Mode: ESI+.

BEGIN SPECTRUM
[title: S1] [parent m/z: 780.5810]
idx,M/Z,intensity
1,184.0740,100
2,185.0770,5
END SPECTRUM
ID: Best ion formula, uncertain: C43H84NNaO7P+. Another ion of the same compound would help confirm this. Confidence 0.76. Retention 7.2 min.

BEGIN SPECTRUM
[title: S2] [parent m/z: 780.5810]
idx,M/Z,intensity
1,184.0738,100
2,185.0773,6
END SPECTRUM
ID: Best ion formula, uncertain: C43H84NNaO7P+. Another ion of the same compound would help confirm this. Confidence 0.83. Retention 7.2 min.

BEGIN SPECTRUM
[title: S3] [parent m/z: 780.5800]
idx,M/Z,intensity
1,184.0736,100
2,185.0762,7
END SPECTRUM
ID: Best ion formula, uncertain: C43H84NNaO7P+. Another ion of the same compound would help confirm this. Confidence 0.62. Retention 7.3 min.

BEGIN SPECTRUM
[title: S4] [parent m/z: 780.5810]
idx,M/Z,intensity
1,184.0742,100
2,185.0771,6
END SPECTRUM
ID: Best ion formula, uncertain: C43H84NNaO7P+. Another ion of the same compound would help confirm this. Confidence 0.77. Retention 7.3 min.

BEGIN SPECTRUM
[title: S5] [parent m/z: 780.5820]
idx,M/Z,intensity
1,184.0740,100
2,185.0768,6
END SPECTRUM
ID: Best ion formula, uncertain: C43H84NNaO7P+. Another ion of the same compound would help confirm this. Confidence 0.81. Retention 7.4 min.

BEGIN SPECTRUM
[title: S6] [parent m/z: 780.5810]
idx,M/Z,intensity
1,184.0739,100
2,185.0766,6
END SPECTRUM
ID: Best ion formula, uncertain: C45H83NO7P+. Retention 7.4 min.

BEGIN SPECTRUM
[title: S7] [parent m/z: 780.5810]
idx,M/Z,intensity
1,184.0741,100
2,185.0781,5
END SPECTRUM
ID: Best ion formula, uncertain: C43H84NNaO7P+. Another ion of the same compound would help confirm this. Confidence 0.69. Retention 7.4 min.

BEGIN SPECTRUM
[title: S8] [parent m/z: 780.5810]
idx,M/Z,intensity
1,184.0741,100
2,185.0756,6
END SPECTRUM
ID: Best ion formula, uncertain: C43H84NNaO7P+. Another ion of the same compound would help confirm this. Confidence 0.69. Retention 7.4 min.

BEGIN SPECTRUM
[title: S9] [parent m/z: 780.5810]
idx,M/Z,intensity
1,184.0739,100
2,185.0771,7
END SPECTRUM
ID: Best ion formula, uncertain: C43H84NNaO7P+. Another ion of the same compound would help confirm this. Confidence 0.69. Retention 7.5 min.

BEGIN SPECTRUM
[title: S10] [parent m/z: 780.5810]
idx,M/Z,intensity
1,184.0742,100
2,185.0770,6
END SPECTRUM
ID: Best ion formula, uncertain: C43H84NNaO7P+. Another ion of the same compound would help confirm this. Confidence 0.76. Retention 7.5 min.

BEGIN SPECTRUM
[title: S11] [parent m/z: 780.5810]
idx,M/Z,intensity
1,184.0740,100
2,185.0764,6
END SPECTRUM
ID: Best ion formula, uncertain: C43H84NNaO7P+. Another ion of the same compound would help confirm this. Confidence 0.72. Retention 7.5 min.

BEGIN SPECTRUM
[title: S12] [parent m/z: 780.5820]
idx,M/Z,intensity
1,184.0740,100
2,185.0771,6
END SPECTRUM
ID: Best ion formula, uncertain: C43H84NNaO7P+. Another ion of the same compound would help confirm this. Confidence 0.80. Retention 7.5 min.

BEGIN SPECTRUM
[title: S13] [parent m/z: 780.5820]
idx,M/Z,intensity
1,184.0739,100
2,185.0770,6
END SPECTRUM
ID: Best ion formula, uncertain: C43H84NNaO7P+. Another ion of the same compound would help confirm this. Confidence 0.81. Retention 7.6 min.

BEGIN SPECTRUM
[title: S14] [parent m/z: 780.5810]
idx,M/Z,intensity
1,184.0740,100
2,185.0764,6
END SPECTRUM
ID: Best ion formula, uncertain: C43H84NNaO7P+. Another ion of the same compound would help confirm this. Confidence 0.69. Retention 7.6 min.

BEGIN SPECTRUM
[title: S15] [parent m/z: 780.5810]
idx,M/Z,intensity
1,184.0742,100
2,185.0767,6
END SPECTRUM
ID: Best ion formula, uncertain: C43H84NNaO7P+. Another ion of the same compound would help confirm this. Confidence 0.81. Retention 7.7 min.

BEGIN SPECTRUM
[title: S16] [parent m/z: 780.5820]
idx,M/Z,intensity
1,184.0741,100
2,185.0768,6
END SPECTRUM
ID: Best ion formula, uncertain: C43H84NNaO7P+. Another ion of the same compound would help confirm this. Confidence 0.72. Retention 7.7 min.

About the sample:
Sample origin: Camellia sinensis
Study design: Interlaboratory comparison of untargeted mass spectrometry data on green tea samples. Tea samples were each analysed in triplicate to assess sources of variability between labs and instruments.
Material: green tea
Data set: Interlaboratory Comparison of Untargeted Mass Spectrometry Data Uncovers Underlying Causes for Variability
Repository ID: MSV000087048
